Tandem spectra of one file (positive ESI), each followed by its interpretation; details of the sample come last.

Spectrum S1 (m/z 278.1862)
<70.0655, 18> (C4H8N+)
<72.0447, 8> (C3H6NO+)
<81.0337, 31> (C5H5O+)
<84.0809, 13> (C5H10N+)
<96.0808, 12> (C6H10N+)
<120.0810, 17> (C8H10N+)
<123.0442, 8> (C7H7O2+)
<130.0865, 6> (C6H12NO2+)
<151.1233, 6> (C9H15N2+)
<158.0600, 7>
<183.0806, 7>
<201.0914, 35>
<202.0948, 6>
<214.1442, 8>
<233.1650, 53> (C14H21N2O+ (loss of CH3NO))
<234.1129, 6>
<234.1685, 8>
<260.1281, 38>
<260.1488, 7>
<262.1073, 8>
<262.1441, 7>
<278.1864, 100> (precursor)
Assignment: Tentative composition C15H24N3O2+. Eluted at 0.6 min.

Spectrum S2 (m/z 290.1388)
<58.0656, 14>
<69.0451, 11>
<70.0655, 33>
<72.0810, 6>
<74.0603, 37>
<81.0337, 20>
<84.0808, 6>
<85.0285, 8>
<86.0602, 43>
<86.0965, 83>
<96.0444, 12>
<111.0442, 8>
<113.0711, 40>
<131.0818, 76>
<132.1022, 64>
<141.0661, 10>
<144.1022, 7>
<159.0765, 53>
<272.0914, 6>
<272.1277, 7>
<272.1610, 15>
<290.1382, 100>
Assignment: Small ions: 144.1022 C7H14NO2+, 141.0661 C6H9N2O2+, 132.1022 C6H14NO2+, 131.0818 C5H11N2O2+, 113.0711 C5H9N2O+, 111.0442 C6H7O2+, 96.0444 C5H6NO+, 86.0965 C5H12N+, 86.0602 C4H8NO+, 85.0285 C4H5O2+, 84.0808 C5H10N+, 81.0337 C5H5O+, 74.0603 C3H8NO+, 72.0810 C4H10N+, 70.0655 C4H8N+, 69.0451 C3H5N2+, 58.0656 C3H8N+. Possible markers: 86.0965 (leucine or isoleucine immonium), 70.0655 (proline immonium). No confident formula. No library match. Eluted at 0.7 min.

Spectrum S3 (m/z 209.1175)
<67.0546, 15> (C5H7+)
<71.0494, 12> (C4H7O+)
<87.0442, 27> (C4H7O2+)
<93.0700, 14> (C7H9+)
<105.0337, 26> (C7H5O+)
<107.0856, 17> (C8H11+)
<121.0652, 19> (C8H9O+ (loss of C4H8O2))
<124.0761, 27>
<131.0859, 57> (C10H11+ (loss of C2H6O3))
<136.0759, 18>
<137.0601, 14> (C8H9O2+ (loss of C4H8O))
<145.1016, 14> (C11H13+ (loss of CH2O2 + H2O))
<148.1120, 11>
<149.0599, 62> (C9H9O2+ (loss of C3H8O))
<149.0962, 39> (C10H13O+ (loss of C2H4O2))
<151.0394, 18> (C8H7O3+ (loss of C4H10))
<163.1118, 14> (C11H15O+ (loss of CH2O2))
<164.0706, 100>
<164.1071, 16>
<191.1070, 12> (C12H15O2+ (loss of H2O))
<192.1022, 42>
<209.1178, 17> (precursor)
Assignment: The ion is C12H17O3+. Eluted at 1.0 min.
Chance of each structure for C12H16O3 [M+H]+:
  2-[4-oxo-5-[(Z)-pent-2-enyl]cyclopent-2-en-1-yl]acetic acid, CCC=CCC1C(=O)C=CC1CC(=O)O, p=8%
  O=C1CC2CCC(=O)C2CC=CCCO1, p=4%
  not listed, p=88%

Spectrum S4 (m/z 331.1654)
<55.0547, 2>
<70.0655, 3>
<72.0811, 55> (C4H10N+)
<73.0845, 3>
<86.0965, 7> (C5H12N+)
<96.0444, 8> (C5H6NO+)
<118.0864, 3>
<123.0442, 32> (C7H7O2+)
<124.0477, 3>
<127.0868, 3>
<142.0865, 5> (C7H12NO2+)
<149.0599, 10> (C9H9O2+)
<165.0548, 52> (C9H9O3+)
<166.0581, 4>
<169.0972, 2>
<187.1080, 48> (C8H15N2O3+)
<194.0816, 2>
<215.1028, 9> (C9H15N2O4+)
<236.1282, 100> (C13H18NO3+ (loss of C5H5NO))
<237.1317, 14>
<331.1653, 79> (precursor)
Assignment: Tentative composition C18H23N2O4+. Eluted at 1.1 min.

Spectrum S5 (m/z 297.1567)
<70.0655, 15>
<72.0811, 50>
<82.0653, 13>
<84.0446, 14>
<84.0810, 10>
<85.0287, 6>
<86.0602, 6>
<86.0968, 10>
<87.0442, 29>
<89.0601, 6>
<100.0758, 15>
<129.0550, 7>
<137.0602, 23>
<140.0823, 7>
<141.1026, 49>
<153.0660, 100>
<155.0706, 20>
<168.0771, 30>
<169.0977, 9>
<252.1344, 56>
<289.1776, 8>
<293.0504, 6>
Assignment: Precursor loses CH3NO to 252.1344. Small ions: 169.0977 C8H13N2O2+, 168.0771 C7H10N3O2+, 153.0660 C7H9N2O2+, 141.1026 C7H13N2O+, 140.0823 C6H10N3O+, 137.0602 C8H9O2+, 100.0758 C5H10NO+, 89.0601 C4H9O2+, 87.0442 C4H7O2+, 86.0968 C5H12N+, 86.0602 C4H8NO+, 85.0287 C4H5O2+, 84.0810 C5H10N+, 84.0446 C4H6NO+, 82.0653 C5H8N+, 72.0811 C4H10N+, 70.0655 C4H8N+. No confident formula. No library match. Eluted at 1.5 min.

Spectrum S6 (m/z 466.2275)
<70.0655, 29>
<72.0811, 19>
<81.0337, 8> (C5H5O+)
<84.0810, 16>
<86.0966, 25>
<91.8918, 11>
<107.0492, 16> (C7H7O+)
<116.0709, 11>
<120.0811, 17>
<135.0807, 12> (C9H11O+)
<138.0918, 8>
<155.1181, 23>
<163.0754, 46> (C10H11O2+)
<167.0704, 54> (C9H11O3+)
<183.1133, 13>
<195.1020, 48> (C11H15O3+)
<209.0790, 9>
<211.0969, 10> (C11H15O4+)
<213.1125, 100> (C11H17O4+)
<214.1158, 8>
<281.1357, 29>
<287.1489, 40> (C14H23O6+)
Assignment: Tentative composition C20H36NO11+. This ion alone may not settle the call. Eluted at 2.5 min.

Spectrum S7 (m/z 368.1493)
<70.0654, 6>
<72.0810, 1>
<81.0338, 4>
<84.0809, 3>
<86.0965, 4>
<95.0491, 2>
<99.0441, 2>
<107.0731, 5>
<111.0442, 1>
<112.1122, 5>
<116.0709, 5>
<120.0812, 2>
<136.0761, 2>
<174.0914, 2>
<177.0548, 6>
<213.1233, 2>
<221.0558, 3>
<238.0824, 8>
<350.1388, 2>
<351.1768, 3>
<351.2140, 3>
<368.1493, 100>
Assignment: Precursor loses H2O to 350.1388. Ranked ion formulas (unconfirmed): C13H26N3O7S+, score 0.59. Top candidate: [M+H]+ of C13H25N3O7S. Under C13H26N3O7S+: peaks explained: 350.1388 C13H24N3O6S+, 238.0824 C10H12N3O4+, 221.0558 C10H9N2O4+, 213.1233 C10H17N2O3+, 177.0548 C10H9O3+, 174.0914 C11H12NO+, 136.0761 C8H10NO+, 120.0812 C8H10N+, 116.0709 C5H10NO2+, 112.1122 C7H14N+, 111.0442 C6H7O2+, 99.0441 C5H7O2+, 95.0491 C6H7O+, 86.0965 C5H12N+, 84.0809 C5H10N+, 81.0338 C5H5O+, 72.0810 C4H10N+, 70.0654 C4H8N+. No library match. Eluted at 2.6 min.

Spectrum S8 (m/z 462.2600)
<70.0654, 5> (C4H8N+)
<72.0811, 43> (C4H10N+)
<84.0809, 3>
<86.0965, 6> (C5H12N+)
<95.0492, 3>
<116.0707, 3>
<123.0442, 17> (C7H7O2+)
<165.0547, 13> (C9H9O3+)
<235.1443, 7> (C13H19N2O2+)
<236.1282, 100> (C13H18NO3+)
<237.1316, 14>
<253.1547, 82> (C13H21N2O3+)
<254.1582, 11>
<417.2021, 58> (C22H29N2O6+ (loss of C2H7N))
<418.2051, 15>
Assignment: Tentative composition C24H36N3O6+. Eluted at 2.7 min.

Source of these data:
Species: Homo sapiens
MS platform: Q Exactive
Study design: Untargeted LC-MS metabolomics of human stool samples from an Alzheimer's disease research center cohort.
Material: stool
Dataset: U19 Stanford ADRC Samples
Repository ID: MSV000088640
